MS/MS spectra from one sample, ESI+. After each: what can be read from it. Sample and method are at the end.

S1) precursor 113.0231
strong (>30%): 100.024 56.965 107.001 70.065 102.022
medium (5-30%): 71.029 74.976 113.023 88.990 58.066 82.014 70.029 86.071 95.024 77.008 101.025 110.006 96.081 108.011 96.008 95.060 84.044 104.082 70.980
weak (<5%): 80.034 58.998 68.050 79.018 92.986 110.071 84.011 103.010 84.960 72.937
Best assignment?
Unassigned. tR 0.4 min.

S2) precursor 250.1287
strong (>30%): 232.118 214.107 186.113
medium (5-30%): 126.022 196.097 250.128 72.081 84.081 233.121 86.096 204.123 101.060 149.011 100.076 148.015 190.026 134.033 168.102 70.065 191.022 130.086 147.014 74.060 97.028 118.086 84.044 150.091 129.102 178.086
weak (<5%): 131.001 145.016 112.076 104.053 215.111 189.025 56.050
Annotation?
Likely formula C10H19NO6 ([M+H]+, ion C10H20NO6+). tR 0.4 min.
Ranked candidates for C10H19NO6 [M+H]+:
  CC(C)C(NCC1(O)OCC(O)C1O)C(=O)O (in silico) (0.12)
  CC(C)C(NCC(=O)C(O)C(O)CO)C(=O)O (0.08)
  none of these (0.80)
Peaks:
  56.050 C3H6N+
  70.065 C4H8N+
  72.081 C4H10N+
  74.060 C3H8NO+
  84.044 C4H6NO+
  84.081 C5H10N+
  86.096 C5H12N+
  97.028 C5H5O2+
  100.076 C5H10NO+
  101.060 C5H9O2+
  112.076 C6H10NO+
  118.086 C5H12NO2+
  130.086 C6H12NO2+
  150.091 C9H12NO+
  168.102 C9H14NO2+ loss of CH6O4
  178.086 C10H12NO2+ loss of H8O4
  186.113 C9H16NO3+ loss of CH2O2 + H2O
  196.097 C10H14NO3+ loss of 3 H2O
  204.123 C9H18NO4+ loss of CH2O2
  214.107 C10H16NO4+ loss of 2 H2O
  232.118 C10H18NO5+ loss of H2O
  250.128 C10H20NO6+ precursor

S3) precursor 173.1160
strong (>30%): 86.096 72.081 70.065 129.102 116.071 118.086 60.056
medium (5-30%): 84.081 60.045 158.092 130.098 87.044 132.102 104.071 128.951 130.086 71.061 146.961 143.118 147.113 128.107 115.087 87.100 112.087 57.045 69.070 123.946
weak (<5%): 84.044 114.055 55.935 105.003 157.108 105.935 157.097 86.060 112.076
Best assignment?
By mass alone: 118.086 C5H12NO2+, 116.071 C5H10NO2+, 115.087 C5H11N2O+, 104.071 C4H10NO2+, 87.044 C4H7O2+, 69.070 C5H9+. tR 0.5 min.

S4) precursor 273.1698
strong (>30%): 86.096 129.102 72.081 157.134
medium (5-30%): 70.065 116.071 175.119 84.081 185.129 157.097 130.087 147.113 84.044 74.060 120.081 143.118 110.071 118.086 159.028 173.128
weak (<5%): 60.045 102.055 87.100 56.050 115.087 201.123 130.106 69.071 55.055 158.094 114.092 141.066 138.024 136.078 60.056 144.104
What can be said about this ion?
By mass alone: 120.081 C8H10N+, 86.096 C5H12N+, 84.081 C5H10N+, 84.044 C4H6NO+, 74.060 C3H8NO+, 72.081 C4H10N+, 70.065 C4H8N+. Possible markers: 86.096 (leucine or isoleucine immonium), 84.081 (lysine or pipecolate immonium), 70.065 (proline immonium). tR 0.7 min.

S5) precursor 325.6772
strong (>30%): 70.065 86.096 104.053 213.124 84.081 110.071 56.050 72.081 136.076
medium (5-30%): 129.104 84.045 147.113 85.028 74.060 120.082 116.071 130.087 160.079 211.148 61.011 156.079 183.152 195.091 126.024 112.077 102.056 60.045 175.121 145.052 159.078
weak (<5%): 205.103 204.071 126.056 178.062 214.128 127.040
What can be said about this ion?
By mass alone: 116.071 C5H10NO2+, 112.077 C6H10NO+, 102.056 C4H8NO2+, 86.096 C5H12N+, 85.028 C4H5O2+, 84.081 C5H10N+, 84.045 C4H6NO+, 74.060 C3H8NO+, 72.081 C4H10N+, 70.065 C4H8N+, 60.045 C2H6NO+, 56.050 C3H6N+. Possible markers: 86.096 (leucine or isoleucine immonium), 84.081 (lysine or pipecolate immonium), 84.045 (glutamate or glutamine fragment). tR 0.8 min.

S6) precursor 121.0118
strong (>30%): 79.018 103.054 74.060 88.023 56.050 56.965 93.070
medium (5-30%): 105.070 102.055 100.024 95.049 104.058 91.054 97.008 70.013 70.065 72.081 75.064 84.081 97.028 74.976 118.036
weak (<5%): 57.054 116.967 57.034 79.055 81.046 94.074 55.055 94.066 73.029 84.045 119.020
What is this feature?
Unassigned. tR 0.8 min.

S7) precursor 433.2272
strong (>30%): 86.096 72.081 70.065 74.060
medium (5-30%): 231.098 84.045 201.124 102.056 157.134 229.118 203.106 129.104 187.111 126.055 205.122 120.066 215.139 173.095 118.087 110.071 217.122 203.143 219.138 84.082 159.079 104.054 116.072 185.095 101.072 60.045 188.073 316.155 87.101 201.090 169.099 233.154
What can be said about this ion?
Likely formula C18H32N4O8 ([M+H]+, ion C18H33N4O8+). Likely class: Polypeptides. tR 1.0 min.
Peaks:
  60.045 C2H6NO+
  70.065 C4H8N+
  72.081 C4H10N+
  74.060 C3H8NO+
  84.045 C4H6NO+
  84.082 C5H10N+
  86.096 C5H12N+
  101.072 C4H9N2O+
  102.056 C4H8NO2+
  110.071 C5H8N3+
  118.087 C5H12NO2+
  120.066 C4H10NO3+
  126.055 C6H8NO2+
  157.134 C8H17N2O+
  201.090 C13H13O2+
  201.124 C9H17N2O3+
  203.106 C13H15O2+
  203.143 C14H19O+
  205.122 C13H17O2+
  215.139 C10H19N2O3+
  217.122 C14H17O2+
  219.138 C14H19O2+
  229.118 C10H17N2O4+
  231.098 C9H15N2O5+
  233.154 C15H21O2+

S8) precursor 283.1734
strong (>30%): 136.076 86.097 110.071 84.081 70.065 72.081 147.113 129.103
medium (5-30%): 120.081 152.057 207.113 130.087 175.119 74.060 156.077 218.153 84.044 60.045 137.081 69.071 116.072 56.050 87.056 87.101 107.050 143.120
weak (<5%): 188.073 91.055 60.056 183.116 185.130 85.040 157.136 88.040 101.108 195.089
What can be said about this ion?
By mass alone: 107.050 C7H7O+, 87.056 C3H7N2O+, 86.097 C5H12N+, 84.081 C5H10N+, 84.044 C4H6NO+, 74.060 C3H8NO+, 72.081 C4H10N+, 70.065 C4H8N+, 69.071 C5H9+, 60.045 C2H6NO+, 56.050 C3H6N+. Possible markers: 86.097 (leucine or isoleucine immonium), 84.081 (lysine or pipecolate immonium), 70.065 (proline immonium). tR 1.0 min.

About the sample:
Species: Mus musculus
Instrument: Q-Exactive
Preparation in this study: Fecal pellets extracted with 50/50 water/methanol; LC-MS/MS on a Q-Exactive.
Setting: On counter
Material: feces
Time: collection 4
Cage: 7
Extract: 50/50 water/methanol
Medium: high-fat diet
Dose: 6 weeks
Latitude and longitude as deposited: 32.84 N, 117.26 W
Treatment: room air control
Genotype: LDLR knockout
Title: Mouse Fecal Metabolites
Keywords: Mouse, Fecal, Feces
